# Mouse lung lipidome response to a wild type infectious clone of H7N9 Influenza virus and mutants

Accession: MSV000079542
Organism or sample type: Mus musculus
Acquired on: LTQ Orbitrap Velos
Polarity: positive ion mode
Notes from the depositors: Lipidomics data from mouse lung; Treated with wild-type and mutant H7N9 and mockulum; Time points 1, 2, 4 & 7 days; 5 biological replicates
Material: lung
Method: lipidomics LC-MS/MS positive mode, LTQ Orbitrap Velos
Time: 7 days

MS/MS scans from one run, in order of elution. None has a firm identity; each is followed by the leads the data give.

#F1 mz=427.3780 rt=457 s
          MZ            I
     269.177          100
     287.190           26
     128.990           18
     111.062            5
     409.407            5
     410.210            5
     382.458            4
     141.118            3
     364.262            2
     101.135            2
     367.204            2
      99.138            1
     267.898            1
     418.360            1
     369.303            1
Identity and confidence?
The ion is C26H51O4+. A better scan would help confirm this. Much of the strong signal is not assigned to this ion.

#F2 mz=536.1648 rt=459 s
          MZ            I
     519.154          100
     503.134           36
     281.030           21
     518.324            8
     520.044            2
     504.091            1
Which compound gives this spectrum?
Likely siloxane background ion. A better scan would help confirm this.

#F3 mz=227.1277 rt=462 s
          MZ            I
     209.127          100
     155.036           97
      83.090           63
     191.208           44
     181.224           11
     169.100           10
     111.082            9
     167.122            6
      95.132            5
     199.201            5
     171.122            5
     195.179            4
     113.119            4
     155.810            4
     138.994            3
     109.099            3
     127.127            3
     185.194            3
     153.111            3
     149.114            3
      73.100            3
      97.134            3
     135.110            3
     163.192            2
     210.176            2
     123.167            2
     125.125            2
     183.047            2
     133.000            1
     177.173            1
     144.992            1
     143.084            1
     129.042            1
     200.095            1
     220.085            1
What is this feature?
Best ion formula, uncertain: C12H19O4+. A better scan would help confirm this. Much of the strong signal is not assigned to this ion.

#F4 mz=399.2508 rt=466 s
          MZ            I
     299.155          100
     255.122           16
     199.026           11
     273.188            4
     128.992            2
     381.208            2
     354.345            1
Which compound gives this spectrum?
The ion is C18H40O7P+. A better scan would help confirm this. Much of the strong signal is not assigned to this ion.

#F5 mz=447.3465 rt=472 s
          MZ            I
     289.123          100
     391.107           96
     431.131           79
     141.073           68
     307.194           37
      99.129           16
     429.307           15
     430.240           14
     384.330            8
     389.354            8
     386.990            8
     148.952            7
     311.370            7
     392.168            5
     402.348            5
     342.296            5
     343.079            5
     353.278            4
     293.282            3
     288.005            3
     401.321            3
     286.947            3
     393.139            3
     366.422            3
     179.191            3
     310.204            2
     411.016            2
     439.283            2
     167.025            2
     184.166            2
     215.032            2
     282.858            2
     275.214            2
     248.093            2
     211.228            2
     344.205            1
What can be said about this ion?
Best ion formula, uncertain: C28H47O4+. Much of the strong signal is not assigned to this ion.

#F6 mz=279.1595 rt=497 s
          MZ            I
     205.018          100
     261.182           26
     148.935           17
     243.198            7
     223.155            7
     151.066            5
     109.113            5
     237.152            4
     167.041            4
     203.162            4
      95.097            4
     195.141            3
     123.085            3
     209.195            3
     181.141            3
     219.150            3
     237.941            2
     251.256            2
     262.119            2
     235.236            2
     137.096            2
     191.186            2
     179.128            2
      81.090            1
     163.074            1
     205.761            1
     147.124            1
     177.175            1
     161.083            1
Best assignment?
Best ion formula, uncertain: C16H23O4+. A better scan would help confirm this. Much of the strong signal is not assigned to this ion.

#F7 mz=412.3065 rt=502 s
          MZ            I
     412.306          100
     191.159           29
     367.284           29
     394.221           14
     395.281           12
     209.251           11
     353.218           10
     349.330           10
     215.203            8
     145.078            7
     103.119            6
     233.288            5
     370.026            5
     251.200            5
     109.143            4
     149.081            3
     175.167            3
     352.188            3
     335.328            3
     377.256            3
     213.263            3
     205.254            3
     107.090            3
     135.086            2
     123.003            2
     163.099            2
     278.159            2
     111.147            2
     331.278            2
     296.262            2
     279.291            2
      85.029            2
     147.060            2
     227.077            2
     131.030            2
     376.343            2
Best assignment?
Precursor loses NH3 to 395.281. By mass alone: 85.029 C4H5O2+.

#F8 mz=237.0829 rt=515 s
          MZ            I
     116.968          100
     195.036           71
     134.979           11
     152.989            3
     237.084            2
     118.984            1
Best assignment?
Probably not a sample metabolite as such: calcium adduct ion, CaC8H21O3S+.

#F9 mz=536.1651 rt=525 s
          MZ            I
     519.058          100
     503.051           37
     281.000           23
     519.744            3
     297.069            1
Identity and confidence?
Likely siloxane background ion. A better scan would help confirm this.

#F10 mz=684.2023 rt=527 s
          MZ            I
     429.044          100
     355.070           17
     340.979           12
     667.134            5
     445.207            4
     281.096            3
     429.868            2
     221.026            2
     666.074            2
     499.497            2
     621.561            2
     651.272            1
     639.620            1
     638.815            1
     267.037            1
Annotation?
Likely siloxane background ion. A better scan would help confirm this.

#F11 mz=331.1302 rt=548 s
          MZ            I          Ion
     331.131          100  precursor
     175.016           72 C6H8O4P+ loss of C9H16O2
     231.078           20 C10H16O4P+ loss of C5H8O2
     275.068           20 C11H16O6P+ loss of C4H8
     101.060            7    C5H9O2+
     227.047            6 C10H12O4P+ loss of C5H12O2
      98.984            4     H4O4P+
     181.026            2
Which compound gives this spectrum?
Best ion formula, uncertain: C15H24O6P+.
Structure candidates for C15H23O6P [M+H]+, most likely first: CCCCOP(=O)(OCC1(CO)COC1)Oc1ccccc1 (in silico): 15% | not listed: 85%

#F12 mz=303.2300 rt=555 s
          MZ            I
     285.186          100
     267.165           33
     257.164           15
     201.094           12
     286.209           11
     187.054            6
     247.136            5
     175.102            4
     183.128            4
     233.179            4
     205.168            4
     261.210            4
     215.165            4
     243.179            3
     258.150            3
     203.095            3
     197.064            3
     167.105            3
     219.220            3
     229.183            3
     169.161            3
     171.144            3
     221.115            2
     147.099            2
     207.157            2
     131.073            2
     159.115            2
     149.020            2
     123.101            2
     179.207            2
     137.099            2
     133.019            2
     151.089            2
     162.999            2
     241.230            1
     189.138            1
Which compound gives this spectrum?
Best ion formula, uncertain: C20H31O2+. A better scan would help confirm this. Much of the strong signal is not assigned to this ion.

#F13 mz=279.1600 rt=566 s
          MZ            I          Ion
      95.086          100 C7H11+ loss of C9H12O4
     149.023           88 C8H5O3+ loss of C8H18O
     109.101           75 C8H13+ loss of C8H10O4
     123.117           61 C9H15+ loss of C7H8O4
     137.133           55 C10H17+ loss of C6H6O4
     173.132           29 C13H17+ loss of C3H6O4
     261.222           29
     195.138           28 C12H19O2+ loss of C4H4O2
     151.148           26 C11H19+ loss of C5H4O4
     209.154           25 C13H21O2+ loss of C3H2O2
     135.117           21 C10H15+ loss of C6H8O4
     149.133           19 C11H17+ loss of C5H6O4
     223.169           18 C14H23O2+ loss of C2O2
     243.211           17
     181.123           16 C11H17O2+ loss of C5H6O2
     191.143           15 C13H19O+ loss of C3H4O3
     159.117           15 C12H15+ loss of C4H8O4
     121.101           14 C9H13+ loss of C7H10O4
     177.128           14 C12H17O+ loss of C4H6O3
     163.112           14 C11H15O+ loss of C5H8O3
     107.086           11 C8H11+ loss of C8H12O4
     161.133           10 C12H17+ loss of C4H6O4
     147.117            9 C11H15+ loss of C5H8O4
     149.096            9 C10H13O+ loss of C6H10O3
     187.149            9 C14H19+ loss of C2H4O4
     163.148            9 C12H19+ loss of C4H4O4
     137.097            8 C9H13O+ loss of C7H10O3
     167.107            8 C10H15O2+ loss of C6H8O2
     119.086            7 C9H11+ loss of C7H12O4
     237.186            7
     133.102            7 C10H13+ loss of C6H10O4
     179.143            7 C12H19O+ loss of C4H4O3
     219.212            6
     165.163            5 C12H21+ loss of C4H2O4
     123.080            5 C8H11O+ loss of C8H12O3
     251.069            5
Best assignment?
C16H23O4+; most likely C16H22O4 as [M+H]+. No structure assigned. Likely class: Benzene and substituted derivatives.
Structure candidates for C16H22O4 [M+H]+, most likely first: Dibutyl phthalate, CCCCOC(=O)c1ccccc1C(=O)OCCCC: 30% | Diisobutyl phthalate, CC(C)COC(=O)c1ccccc1C(=O)OCC(C)C: 10% | MEHP, CCCCC(CC)COC(=O)c1ccccc1C(=O)O: 4% | not listed: 56%

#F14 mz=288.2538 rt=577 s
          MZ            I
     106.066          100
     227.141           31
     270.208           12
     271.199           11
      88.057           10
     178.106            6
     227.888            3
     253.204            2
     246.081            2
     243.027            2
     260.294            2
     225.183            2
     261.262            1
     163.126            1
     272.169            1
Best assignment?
The ion is C16H34NO3+. A better scan would help confirm this.

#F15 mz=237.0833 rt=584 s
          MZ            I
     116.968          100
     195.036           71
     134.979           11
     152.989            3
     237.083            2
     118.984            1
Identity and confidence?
Probably not a sample metabolite as such: calcium adduct ion, CaC8H21O3S+.

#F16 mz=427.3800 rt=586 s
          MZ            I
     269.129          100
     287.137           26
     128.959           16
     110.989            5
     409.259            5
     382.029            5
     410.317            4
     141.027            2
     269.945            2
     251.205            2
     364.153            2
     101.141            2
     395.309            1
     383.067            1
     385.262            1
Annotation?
The ion is C26H51O4+. A better scan would help confirm this. Much of the strong signal is not assigned to this ion.
